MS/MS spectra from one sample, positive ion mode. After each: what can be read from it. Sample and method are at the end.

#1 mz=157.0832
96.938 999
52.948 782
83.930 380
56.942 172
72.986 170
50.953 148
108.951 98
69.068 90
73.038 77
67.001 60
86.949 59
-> Reads as inorganic or metal-containing ion. RT = 12.6 min

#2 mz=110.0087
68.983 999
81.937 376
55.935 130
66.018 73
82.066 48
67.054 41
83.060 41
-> Reads as inorganic or metal-containing ion. RT = 12.5 min

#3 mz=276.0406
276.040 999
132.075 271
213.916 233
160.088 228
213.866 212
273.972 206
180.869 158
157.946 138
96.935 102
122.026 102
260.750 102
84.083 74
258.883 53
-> Composition C10H11N3NaO3S+; not identified further. This ion alone may not settle the call. RT = 12.8 min

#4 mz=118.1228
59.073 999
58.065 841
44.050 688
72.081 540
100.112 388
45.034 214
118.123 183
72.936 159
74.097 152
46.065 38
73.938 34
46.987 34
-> Likely N,N-Diethylethanolamine, CCN(CC)CCO (C6H15NO, [M+H]+). Class: Organonitrogen compounds. RT = 13.1 min.
Chance of each structure for C6H15NO [M+H]+: N,N-Diethylethanolamine, CCN(CC)CCO (0.80) | none of these (0.20)
Peaks: 44.050: C2H6N+ (C4H10O lost) | 45.034: C2H5O+ (C4H11N lost) | 58.065: C3H8N+ (C3H8O lost) | 72.081: C4H10N+ (C2H6O lost) | 74.097: C4H12N+ (C2H4O lost) | 100.112: C6H14N+ (H2O lost) | 118.123: C6H16NO+ precursor

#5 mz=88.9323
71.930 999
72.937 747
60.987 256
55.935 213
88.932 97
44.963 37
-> Reads as inorganic or metal-containing ion. RT = 13.0 min

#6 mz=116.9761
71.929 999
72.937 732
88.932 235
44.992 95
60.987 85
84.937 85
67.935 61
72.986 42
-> Reads as inorganic or metal-containing ion. RT = 12.8 min

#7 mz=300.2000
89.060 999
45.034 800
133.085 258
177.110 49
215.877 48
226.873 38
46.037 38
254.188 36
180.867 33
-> Likely Hexaethylene glycol, OCCOCCOCCOCCOCCOCCO (C12H26O7, [M+NH4]+). RT = 12.4 min.
Chance of each structure for C12H26O7 [M+NH4]+: Hexaethylene glycol, OCCOCCOCCOCCOCCOCCO (0.90) | none of these (0.10)
Peaks: 45.034: C2H5O+ | 89.060: C4H9O2+ (*CCOCCO) | 133.085: C6H13O3+ (*CCOCCOCCO)

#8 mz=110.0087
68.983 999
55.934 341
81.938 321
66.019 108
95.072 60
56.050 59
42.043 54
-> Reads as inorganic or metal-containing ion. RT = 13.1 min

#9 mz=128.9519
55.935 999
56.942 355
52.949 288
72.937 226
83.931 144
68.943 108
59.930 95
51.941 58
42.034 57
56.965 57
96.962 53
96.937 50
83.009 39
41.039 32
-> Reads as inorganic or metal-containing ion. RT = 12.6 min

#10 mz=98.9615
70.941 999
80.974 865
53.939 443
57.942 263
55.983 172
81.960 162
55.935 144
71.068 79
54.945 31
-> Reads as inorganic or metal-containing ion. RT = 13.0 min

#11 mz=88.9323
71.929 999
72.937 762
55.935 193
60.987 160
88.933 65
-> Reads as inorganic or metal-containing ion. RT = 12.4 min

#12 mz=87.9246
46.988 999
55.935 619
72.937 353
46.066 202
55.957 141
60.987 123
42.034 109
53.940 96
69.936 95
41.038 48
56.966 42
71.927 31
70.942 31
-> Reads as inorganic or metal-containing ion. RT = 12.5 min

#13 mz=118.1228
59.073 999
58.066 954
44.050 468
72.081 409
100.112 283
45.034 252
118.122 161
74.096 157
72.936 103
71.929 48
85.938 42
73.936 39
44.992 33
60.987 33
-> Likely N,N-Diethylethanolamine, CCN(CC)CCO (C6H15NO, [M+H]+). Class: Organonitrogen compounds. RT = 12.6 min.
Chance of each structure for C6H15NO [M+H]+: N,N-Diethylethanolamine, CCN(CC)CCO (0.80) | none of these (0.20)
Peaks: 44.050: C2H6N+ (C4H10O lost) | 45.034: C2H5O+ (C4H11N lost) | 58.066: C3H8N+ (C3H8O lost) | 72.081: C4H10N+ (C2H6O lost) | 74.096: C4H12N+ (C2H4O lost) | 100.112: C6H14N+ (H2O lost) | 118.122: C6H16NO+ precursor

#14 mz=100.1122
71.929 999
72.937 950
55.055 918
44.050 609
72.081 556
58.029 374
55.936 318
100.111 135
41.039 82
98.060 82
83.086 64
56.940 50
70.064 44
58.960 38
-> C6H14N+; most likely C6H13N as [M+H]+. No structure assigned. RT = 12.9 min

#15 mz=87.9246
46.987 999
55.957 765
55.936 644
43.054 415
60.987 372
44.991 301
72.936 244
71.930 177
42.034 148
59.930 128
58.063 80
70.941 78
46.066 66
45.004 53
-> Reads as inorganic or metal-containing ion. This scan alone may not settle the call. RT = 13.1 min

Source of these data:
Organism or sample type: Homo sapiens
Acquired on: 6545 Q-TOF LC/MS
Title: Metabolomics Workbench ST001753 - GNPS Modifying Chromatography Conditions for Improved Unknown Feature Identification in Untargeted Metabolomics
